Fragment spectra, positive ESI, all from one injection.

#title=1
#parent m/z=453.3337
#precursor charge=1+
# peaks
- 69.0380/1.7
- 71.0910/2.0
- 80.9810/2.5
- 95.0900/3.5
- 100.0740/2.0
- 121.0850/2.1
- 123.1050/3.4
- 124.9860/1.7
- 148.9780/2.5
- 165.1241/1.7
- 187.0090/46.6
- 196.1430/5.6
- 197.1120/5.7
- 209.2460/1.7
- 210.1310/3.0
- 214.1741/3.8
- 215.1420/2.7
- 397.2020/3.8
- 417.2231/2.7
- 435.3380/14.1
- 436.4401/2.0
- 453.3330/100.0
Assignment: Tentative composition C28H46NaO3+. This ion alone may not settle the call. RT = 21.9 min

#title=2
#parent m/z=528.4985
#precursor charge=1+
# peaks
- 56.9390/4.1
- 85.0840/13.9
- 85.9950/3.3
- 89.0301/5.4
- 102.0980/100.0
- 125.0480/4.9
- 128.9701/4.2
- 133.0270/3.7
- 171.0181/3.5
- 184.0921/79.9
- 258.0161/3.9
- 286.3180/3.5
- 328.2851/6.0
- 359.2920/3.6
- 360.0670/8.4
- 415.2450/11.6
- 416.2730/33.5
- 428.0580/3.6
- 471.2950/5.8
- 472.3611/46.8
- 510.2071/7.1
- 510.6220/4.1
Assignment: Tentative composition C32H66NO4+. Some main peaks are unassigned, so the spectrum may be mixed. RT = 21.9 min

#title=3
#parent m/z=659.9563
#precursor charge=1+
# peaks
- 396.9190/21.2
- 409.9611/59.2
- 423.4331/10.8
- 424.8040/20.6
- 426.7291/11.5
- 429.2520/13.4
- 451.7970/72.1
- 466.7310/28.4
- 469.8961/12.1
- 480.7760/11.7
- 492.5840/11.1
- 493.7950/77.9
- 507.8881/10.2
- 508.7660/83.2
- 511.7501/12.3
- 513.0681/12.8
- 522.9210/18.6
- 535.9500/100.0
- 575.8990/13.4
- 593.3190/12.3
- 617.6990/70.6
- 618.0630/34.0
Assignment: Reads as inorganic or metal-containing ion. Confidence 0.65. RT = 21.9 min

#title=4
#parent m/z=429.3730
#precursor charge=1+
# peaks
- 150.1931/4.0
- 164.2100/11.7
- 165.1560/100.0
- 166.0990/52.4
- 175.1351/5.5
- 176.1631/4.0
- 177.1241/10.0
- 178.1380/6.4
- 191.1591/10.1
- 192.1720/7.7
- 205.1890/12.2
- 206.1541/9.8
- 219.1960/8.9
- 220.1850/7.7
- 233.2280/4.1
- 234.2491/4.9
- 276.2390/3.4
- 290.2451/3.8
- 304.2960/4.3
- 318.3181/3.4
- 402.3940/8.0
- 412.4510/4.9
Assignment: Ion formula C29H49O2+; adduct and structure open. A better scan would help confirm this. Some main peaks are unassigned, so the spectrum may be mixed. RT = 21.9 min

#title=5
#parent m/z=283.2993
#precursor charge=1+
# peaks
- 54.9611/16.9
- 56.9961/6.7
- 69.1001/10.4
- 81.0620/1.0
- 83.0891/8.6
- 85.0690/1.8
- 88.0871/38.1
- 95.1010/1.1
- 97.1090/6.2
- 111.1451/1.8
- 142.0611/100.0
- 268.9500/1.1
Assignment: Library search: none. No confident formula. RT = 21.9 min

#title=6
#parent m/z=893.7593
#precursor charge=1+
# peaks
- 125.0421/2.4
- 148.9430/3.0
- 163.0401/3.4
- 165.0750/22.7 [C6H13O5+]
- 176.9420/3.9
- 179.0360/2.9
- 184.1191/20.4
- 185.0750/2.3
- 205.2110/2.8
- 239.1601/2.2
- 247.2521/4.1
- 373.4000/2.8
- 429.3930/100.0 [C26H53O4+]
- 429.8011/20.2
- 430.3851/4.1
- 447.4330/16.7
- 469.4090/3.8
- 494.7610/3.4
- 620.4280/2.1
- 711.0050/3.4
- 734.4450/2.3
- 749.4720/2.4
Assignment: Tentative composition C58H101O6+. Class: Glycerolipids. Confidence 0.70. RT = 21.9 min

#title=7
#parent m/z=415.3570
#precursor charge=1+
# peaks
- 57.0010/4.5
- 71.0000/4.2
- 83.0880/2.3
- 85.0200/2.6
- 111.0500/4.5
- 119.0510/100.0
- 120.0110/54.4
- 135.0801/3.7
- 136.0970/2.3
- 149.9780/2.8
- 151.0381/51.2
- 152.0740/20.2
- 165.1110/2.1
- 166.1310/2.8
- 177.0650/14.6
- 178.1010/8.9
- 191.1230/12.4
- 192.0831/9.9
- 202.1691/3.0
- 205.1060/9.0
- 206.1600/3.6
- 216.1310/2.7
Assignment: Ion formula C28H47O2+; adduct and structure open. A better scan would help confirm this. Some main peaks are unassigned, so the spectrum may be mixed. RT = 21.9 min

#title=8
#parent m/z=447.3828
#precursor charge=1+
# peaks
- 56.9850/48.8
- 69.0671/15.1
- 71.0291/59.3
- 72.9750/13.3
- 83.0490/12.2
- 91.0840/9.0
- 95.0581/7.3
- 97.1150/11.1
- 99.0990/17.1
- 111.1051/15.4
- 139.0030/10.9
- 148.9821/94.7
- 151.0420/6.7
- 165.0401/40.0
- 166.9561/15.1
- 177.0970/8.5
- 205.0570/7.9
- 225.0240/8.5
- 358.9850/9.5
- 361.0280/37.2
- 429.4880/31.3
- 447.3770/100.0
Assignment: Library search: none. No confident formula. RT = 21.9 min

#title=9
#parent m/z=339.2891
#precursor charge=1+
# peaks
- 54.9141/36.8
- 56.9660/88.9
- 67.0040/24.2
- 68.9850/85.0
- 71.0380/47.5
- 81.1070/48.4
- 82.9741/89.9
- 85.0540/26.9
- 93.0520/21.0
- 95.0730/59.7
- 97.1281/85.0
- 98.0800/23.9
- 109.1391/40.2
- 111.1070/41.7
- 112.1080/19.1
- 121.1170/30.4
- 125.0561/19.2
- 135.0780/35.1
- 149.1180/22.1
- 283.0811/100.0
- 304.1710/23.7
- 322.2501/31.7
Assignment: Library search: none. No confident formula. RT = 21.9 min

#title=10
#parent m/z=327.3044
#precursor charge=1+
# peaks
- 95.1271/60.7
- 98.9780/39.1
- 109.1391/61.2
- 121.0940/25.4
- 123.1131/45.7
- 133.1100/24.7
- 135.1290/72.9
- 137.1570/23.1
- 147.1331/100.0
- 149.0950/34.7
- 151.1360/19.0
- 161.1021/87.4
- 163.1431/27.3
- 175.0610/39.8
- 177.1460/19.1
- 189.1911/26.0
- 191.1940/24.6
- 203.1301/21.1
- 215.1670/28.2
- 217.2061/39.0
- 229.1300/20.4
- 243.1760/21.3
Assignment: Tentative composition C24H39+. A better scan would help confirm this. Some main peaks are unassigned, so the spectrum may be mixed. RT = 21.9 min

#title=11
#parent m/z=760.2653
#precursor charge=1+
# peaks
- 80.9920/10.0
- 97.0730/10.0
- 125.1630/7.9
- 148.8800/9.7
- 184.0360/100.0 [C8H8O5+•]
- 185.0220/21.7
- 240.2591/12.4
- 283.3470/15.5
- 299.0980/21.9 [C13H17NO7+•]
- 301.0360/27.9
- 341.4070/7.9
- 362.1150/8.2
- 489.8050/8.6
- 490.2270/19.0 [C22H36NO11+]
- 534.0050/16.3
- 579.4620/8.9
- 605.4700/13.8
- 607.4850/14.1
- 660.4200/8.7
- 734.1711/9.0
- 744.2280/9.4
- 744.6860/10.6
Assignment: Tentative composition C33H46NO19+. Confidence 0.85. RT = 21.9 min

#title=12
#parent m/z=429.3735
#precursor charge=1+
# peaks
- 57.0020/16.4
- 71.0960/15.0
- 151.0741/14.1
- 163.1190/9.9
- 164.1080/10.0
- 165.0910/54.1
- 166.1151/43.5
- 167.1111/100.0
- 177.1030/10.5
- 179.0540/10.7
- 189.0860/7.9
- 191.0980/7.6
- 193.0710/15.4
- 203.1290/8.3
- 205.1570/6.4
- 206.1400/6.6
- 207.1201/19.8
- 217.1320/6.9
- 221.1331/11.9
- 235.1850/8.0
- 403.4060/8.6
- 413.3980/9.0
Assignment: Tentative composition C29H49O2+. A better scan would help confirm this. Some main peaks are unassigned, so the spectrum may be mixed. RT = 21.9 min

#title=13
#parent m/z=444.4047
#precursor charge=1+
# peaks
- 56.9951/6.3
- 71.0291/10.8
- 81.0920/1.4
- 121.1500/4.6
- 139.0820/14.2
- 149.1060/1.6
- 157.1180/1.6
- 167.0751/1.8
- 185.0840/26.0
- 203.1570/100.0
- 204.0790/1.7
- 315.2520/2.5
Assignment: Ion formula C26H54NO4+; adduct and structure open. A better scan would help confirm this. Some main peaks are unassigned, so the spectrum may be mixed. RT = 21.9 min

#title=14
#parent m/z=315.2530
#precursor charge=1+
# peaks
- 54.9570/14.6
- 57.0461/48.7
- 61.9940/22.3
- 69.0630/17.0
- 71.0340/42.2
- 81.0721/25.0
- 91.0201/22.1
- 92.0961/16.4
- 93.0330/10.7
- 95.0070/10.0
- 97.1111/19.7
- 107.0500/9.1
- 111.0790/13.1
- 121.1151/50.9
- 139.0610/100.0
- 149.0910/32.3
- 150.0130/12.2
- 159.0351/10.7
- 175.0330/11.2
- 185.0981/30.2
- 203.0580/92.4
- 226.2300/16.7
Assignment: Ion formula C18H35O4+; adduct and structure open. A better scan would help confirm this. Some main peaks are unassigned, so the spectrum may be mixed. RT = 21.9 min

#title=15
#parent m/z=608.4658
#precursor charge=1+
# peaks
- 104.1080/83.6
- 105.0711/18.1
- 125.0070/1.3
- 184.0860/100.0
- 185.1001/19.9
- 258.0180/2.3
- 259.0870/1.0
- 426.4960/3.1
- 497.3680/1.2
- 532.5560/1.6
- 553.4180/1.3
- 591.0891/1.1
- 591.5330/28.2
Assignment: Tentative composition C32H67NO7P+. RT = 21.9 min

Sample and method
Sample origin: Homo sapiens
Acquired on: Orbitrap Eclipse
This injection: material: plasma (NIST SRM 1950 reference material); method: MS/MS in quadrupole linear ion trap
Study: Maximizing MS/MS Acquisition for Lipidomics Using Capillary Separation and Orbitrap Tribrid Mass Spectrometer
Keywords: lipidomics, nanoLC, tribrid instrument
MassIVE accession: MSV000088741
